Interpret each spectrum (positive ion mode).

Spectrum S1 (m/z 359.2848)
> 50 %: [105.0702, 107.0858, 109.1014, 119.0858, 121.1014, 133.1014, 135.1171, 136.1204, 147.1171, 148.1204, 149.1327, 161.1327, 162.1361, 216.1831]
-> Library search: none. No confident formula. Fragments with one fitting formula: 149.1327 C11H17+, 147.1171 C11H15+, 135.1171 C10H15+, 133.1014 C10H13+, 121.1014 C9H13+, 119.0858 C9H11+, 109.1014 C8H13+, 107.0858 C8H11+, 105.0702 C8H9+. Observed at 640 s.

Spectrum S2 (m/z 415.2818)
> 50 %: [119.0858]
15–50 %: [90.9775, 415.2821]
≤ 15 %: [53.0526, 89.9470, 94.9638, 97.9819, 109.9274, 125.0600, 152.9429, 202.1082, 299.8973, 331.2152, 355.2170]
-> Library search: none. No confident formula. Fragments with one fitting formula: 125.0600 C7H9O2+, 119.0858 C9H11+. Observed at 649 s.

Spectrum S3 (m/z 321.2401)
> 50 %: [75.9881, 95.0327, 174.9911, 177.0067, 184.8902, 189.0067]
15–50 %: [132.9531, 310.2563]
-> Composition C18H34NaO3+; not identified further. This ion alone may not settle the call. Some main peaks are unassigned, so the spectrum may be mixed. Observed at 649 s.

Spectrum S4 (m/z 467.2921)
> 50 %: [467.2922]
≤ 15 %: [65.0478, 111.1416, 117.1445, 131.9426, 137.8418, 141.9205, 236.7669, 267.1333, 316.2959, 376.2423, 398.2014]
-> Composition C31H40NaO2+; not identified further. This ion alone may not settle the call. Observed at 667 s.

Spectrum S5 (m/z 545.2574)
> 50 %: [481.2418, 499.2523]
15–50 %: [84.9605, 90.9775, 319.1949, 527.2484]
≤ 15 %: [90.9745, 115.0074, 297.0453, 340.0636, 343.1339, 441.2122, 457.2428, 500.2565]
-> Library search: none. No confident formula. Mass differences fit H2O to 527.2484, CH2O2 to 499.2523, CH2O2 + H2O to 481.2418. Observed at 679 s.

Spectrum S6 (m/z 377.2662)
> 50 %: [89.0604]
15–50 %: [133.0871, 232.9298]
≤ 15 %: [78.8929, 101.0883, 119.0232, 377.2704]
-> Tentatively the lipid MG 18:2 (C21H38O4, [M+Na]+). Confidence 0.52. Observed at 687 s.

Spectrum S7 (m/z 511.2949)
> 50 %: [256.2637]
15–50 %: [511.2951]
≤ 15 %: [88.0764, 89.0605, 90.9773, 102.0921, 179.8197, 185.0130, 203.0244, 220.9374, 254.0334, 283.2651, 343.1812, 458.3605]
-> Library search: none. Formula candidates: C25H43N4O5S+ (score 0.15, explains 68%). Observed at 693 s.

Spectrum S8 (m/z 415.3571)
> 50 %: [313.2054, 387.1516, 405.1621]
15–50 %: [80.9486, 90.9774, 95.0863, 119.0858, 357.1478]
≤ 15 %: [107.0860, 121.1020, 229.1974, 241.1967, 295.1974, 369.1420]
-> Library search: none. No confident formula. Fragments with one fitting formula: 121.1020 C9H13+, 119.0858 C9H11+, 107.0860 C8H11+, 95.0863 C7H11+. Observed at 706 s.

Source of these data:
Instrument: Thermo Fusion
Sample metadata: run type: standard; material: metabolite standards
Dataset: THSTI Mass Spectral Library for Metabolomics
